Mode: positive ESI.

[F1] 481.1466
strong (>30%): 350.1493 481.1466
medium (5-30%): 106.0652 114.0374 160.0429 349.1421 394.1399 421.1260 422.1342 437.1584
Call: Losses from the precursor: C2H4O2 to 421.1260. Fragments with one fitting formula: 106.0652 C7H8N+. RT = 572 s

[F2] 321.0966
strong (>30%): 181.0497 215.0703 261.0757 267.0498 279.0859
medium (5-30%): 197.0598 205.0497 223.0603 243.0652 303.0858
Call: Losses from the precursor: H2O to 303.0858, C2H2O to 279.0859, C2H4O2 to 261.0757. Fragments: 279.0859 C14H15O6+, 267.0498 C12H11O7+, 261.0757 C14H13O5+, 181.0497 C9H9O4+. [M+H]+ of C16H16O7; best candidate, uncertain: Epicoccalone, CC(=O)C(C)C(=O)c1cc2c(CO)c(C)c(O)c(O)c2oc1=O. (p = 0.68). RT = 543 s.
Structure candidates for C16H16O7 [M+H]+, most likely first: Epicoccalone, CC(=O)C(C)C(=O)c1cc2c(CO)c(C)c(O)c(O)c2oc1=O: 68% | CC(=O)Oc1cc(O)c2c(c1)OC1C(C2)OC2(C)OC(=O)CC12: 5% | none of these: 27%

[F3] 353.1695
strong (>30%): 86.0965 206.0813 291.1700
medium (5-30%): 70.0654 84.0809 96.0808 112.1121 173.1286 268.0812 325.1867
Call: Fragments with one fitting formula: 96.0808 C6H10N+, 86.0965 C5H12N+, 84.0809 C5H10N+. Formula candidates: C17H25N2O6+ (score 0.09, explains 85%). RT = 74 s

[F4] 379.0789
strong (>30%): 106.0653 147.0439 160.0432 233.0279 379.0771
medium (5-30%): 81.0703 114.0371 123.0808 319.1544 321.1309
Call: Ion formula C19H16NaO7+; adduct and structure open. This ion alone may not settle the call. RT = 581 s

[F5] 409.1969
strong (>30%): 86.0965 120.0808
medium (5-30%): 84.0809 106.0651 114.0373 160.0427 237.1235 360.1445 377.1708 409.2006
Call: Losses from the precursor: CH4O to 377.1708. Fragments with one fitting formula: 120.0808 C8H10N+, 106.0651 C7H8N+, 86.0965 C5H12N+. Formula candidates: C20H29N2O7+ (score 0.37, explains 81%). RT = 499 s

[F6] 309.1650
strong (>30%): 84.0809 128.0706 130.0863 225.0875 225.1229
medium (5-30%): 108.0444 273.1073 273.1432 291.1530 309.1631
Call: Losses from the precursor: 2 H2O to 273.1432. Fragment formulas: 225.1229 C11H17N2O3+, 225.0875 C10H13N2O4+, 84.0809 C5H10N+. [M+H]+ of C12H24N2O7, probably fructosyl-lysine, NC(CCCCNCC(=O)C(O)C(O)C(O)CO)C(=O)O. Class: Carboxylic acids and derivatives. (p = 0.78). RT = 62 s.
Structure candidates for C12H24N2O7 [M+H]+, most likely first: fructosyl-lysine, NC(CCCCNCC(=O)C(O)C(O)C(O)CO)C(=O)O: 78% | none of these: 22%

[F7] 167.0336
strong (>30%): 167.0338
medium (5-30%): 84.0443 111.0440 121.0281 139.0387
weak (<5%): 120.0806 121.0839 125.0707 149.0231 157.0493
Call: Losses from the precursor: CO to 139.0387, CH2O2 to 121.0281. Fragments with one fitting formula: 139.0387 C7H7O3+, 111.0440 C6H7O2+. RT = 270 s

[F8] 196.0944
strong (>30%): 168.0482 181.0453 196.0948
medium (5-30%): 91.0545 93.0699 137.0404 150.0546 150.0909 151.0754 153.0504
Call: Best ion formula, uncertain: C8H15NNaO3+. This ion alone may not settle the call. RT = 500 s

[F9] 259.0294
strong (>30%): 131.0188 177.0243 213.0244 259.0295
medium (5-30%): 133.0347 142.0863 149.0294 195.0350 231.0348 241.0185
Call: Losses from the precursor: H2O to 241.0185, CO to 231.0348, CH2O2 to 213.0244. RT = 146 s

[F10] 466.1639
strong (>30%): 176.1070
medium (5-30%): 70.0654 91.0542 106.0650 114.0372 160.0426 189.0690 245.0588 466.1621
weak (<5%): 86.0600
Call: Formula candidates: C21H28N3O7S+ (score 0.73, explains 97%). If right, neutral C21H27N3O7S, [M+H]+. If C21H28N3O7S+: main product ions: 176.1070 C11H14NO+, 160.0426 C6H10NO2S+, 114.0372 C5H8NS+, 70.0654 C4H8N+. RT = 608 s

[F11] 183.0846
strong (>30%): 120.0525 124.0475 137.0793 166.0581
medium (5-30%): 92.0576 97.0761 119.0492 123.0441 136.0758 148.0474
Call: Losses from the precursor: NH3 to 166.0581, H2O + NH3 to 148.0474, CH2O2 to 137.0793. Ion formula C9H12NO3+; adduct and structure open. The selected precursor is its M+1 isotope peak. RT = 77 s

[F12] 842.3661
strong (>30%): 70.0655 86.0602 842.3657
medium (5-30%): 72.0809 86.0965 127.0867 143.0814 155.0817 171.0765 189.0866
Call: Fragments with one fitting formula: 86.0965 C5H12N+, 86.0602 C4H8NO+, 70.0655 C4H8N+. RT = 486 s

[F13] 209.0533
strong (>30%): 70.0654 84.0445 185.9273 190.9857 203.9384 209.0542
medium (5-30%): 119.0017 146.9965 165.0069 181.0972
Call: Fragments with one fitting formula: 84.0445 C4H6NO+, 70.0654 C4H8N+. RT = 157 s

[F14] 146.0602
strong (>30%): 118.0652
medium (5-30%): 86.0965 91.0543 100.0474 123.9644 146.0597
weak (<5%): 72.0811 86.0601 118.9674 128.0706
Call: Losses from the precursor: CO to 118.0652. Ion formula C9H8NO+; adduct and structure open. A better scan would help confirm this. (p = 0.96). RT = 447 s

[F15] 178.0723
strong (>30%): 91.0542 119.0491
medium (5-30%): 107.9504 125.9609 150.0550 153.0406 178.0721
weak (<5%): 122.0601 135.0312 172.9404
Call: Best ion formula, uncertain: C7H8N5O+. May be an in-source fragment. RT = 327 s

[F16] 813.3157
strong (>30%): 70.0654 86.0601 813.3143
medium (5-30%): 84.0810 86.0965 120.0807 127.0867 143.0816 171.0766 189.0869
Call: Fragments with one fitting formula: 127.0867 C6H11N2O+, 86.0601 C4H8NO+, 70.0654 C4H8N+. RT = 474 s

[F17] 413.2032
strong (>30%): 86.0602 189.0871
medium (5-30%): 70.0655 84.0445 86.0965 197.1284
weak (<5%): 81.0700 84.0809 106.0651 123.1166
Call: Fragments with one fitting formula: 86.0965 C5H12N+, 86.0602 C4H8NO+, 84.0445 C4H6NO+. Formula candidates: C18H29N4O7+ (score 0.48, explains 94%). RT = 499 s

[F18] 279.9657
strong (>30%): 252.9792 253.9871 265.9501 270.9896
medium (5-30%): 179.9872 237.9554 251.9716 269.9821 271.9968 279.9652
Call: Likely inorganic or metal-containing ion. (p = 0.80). RT = 375 s

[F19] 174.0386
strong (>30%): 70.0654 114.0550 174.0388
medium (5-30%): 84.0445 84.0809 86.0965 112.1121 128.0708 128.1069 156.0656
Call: Ion formula C5H5N5NaO+; adduct and structure open. This ion alone may not settle the call. Much of the strong signal is not assigned to this ion. RT = 85 s

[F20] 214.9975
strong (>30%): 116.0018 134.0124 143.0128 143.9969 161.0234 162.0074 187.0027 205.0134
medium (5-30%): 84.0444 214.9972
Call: Losses from the precursor: CO to 187.0027. RT = 222 s

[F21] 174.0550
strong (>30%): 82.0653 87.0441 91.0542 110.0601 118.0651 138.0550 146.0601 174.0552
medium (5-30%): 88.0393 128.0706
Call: Losses from the precursor: CO to 146.0601. Fragments: 146.0601 C9H8NO+, 118.0651 C8H8N+, 91.0542 C7H7+. Likely formula C10H7NO2 ([M+H]+, ion C10H8NO2+). RT = 473 s

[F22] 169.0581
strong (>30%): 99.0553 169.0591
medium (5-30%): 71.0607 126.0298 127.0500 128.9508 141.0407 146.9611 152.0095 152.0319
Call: [M+Na]+ of C5H10N2O3, probably Glutamine, NC(=O)CCC(N)C(=O)O. Class: Carboxylic acids and derivatives. This ion alone may not settle the call. (p = 0.86). RT = 116 s

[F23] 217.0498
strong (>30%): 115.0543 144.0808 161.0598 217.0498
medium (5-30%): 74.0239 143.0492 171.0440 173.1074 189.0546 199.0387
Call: Best ion formula, uncertain: C12H9O4+. RT = 486 s

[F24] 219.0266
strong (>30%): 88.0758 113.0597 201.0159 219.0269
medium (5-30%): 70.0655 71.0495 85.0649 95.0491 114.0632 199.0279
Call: Losses from the precursor: H2O to 201.0159. Fragments with one fitting formula: 95.0491 C6H7O+, 70.0655 C4H8N+. RT = 464 s

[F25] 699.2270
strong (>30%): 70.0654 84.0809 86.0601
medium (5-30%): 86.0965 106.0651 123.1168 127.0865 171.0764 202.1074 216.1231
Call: Best ion formula, uncertain: C32H39N6O8S2+. A better scan would help confirm this. (p = 0.89). RT = 473 s.
Structure candidates, most likely first: CC1(C)SC(C(NC(=O)C(N)c2ccccc2)C(=O)NC(C(=O)NC2C(=O)N3C2SC(C)(C)C3C(=O)O)c2ccccc2)NC1C(=O)O as [M+H]+: 27% | Ampicillin, CC1(C)SC2C(NC(=O)C(N)c3ccccc3)C(=O)N2C1C(=O)O as [2M+H]+: 22% | none of these: 51%

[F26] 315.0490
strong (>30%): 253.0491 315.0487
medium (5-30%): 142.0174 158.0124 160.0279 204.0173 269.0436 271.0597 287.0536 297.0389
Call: Likely metal adduct ion. (p = 0.56). RT = 269 s

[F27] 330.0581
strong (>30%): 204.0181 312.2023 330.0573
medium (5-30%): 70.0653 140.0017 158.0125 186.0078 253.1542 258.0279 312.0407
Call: Fragments with one fitting formula: 70.0653 C4H8N+. RT = 193 s

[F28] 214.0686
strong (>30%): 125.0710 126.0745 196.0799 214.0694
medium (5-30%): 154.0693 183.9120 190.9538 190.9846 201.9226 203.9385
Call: Ion formula C7H13NNaO5+; adduct and structure open. This ion alone may not settle the call. RT = 258 s

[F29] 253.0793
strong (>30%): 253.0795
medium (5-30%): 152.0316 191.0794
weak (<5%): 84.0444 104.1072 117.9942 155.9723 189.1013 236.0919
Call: Best ion formula, uncertain: C9H14N2NaO5+. Class: Carboxylic acids and derivatives. (p = 0.65). RT = 226 s

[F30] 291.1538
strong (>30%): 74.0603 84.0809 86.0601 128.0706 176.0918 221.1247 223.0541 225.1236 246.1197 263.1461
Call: Best ion formula, uncertain: C12H23N2O6+. This ion alone may not settle the call. (p = 0.78). RT = 53 s

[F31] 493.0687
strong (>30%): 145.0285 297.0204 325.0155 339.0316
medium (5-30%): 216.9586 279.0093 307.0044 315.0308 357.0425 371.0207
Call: Formula candidates: C16H21N4O10S2+ (score 0.08, explains 97%). RT = 581 s

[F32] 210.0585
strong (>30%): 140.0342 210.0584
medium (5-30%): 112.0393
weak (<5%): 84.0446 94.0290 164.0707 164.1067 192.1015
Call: Fragments with one fitting formula: 112.0393 C5H6NO2+. RT = 489 s

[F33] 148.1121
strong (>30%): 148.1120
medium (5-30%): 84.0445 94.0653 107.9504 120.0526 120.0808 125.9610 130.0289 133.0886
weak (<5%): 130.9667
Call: Losses from the precursor: C2H4 to 120.0808. Best ion formula, uncertain: C10H14N+. This ion alone may not settle the call. RT = 477 s

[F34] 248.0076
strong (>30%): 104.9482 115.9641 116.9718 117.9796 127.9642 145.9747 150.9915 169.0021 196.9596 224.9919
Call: Likely inorganic or metal-containing ion. (p = 0.65). RT = 315 s

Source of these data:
Species: Ampelomyces
MS platform: Q Exactive
Study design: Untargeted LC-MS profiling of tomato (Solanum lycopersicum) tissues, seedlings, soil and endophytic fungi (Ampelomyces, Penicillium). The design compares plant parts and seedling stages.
Material: fungal Filtrate
Method: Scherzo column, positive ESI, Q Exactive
Extract: methanol-water (1:1)
Project: Tomato Endophyte Positive Mode
Repository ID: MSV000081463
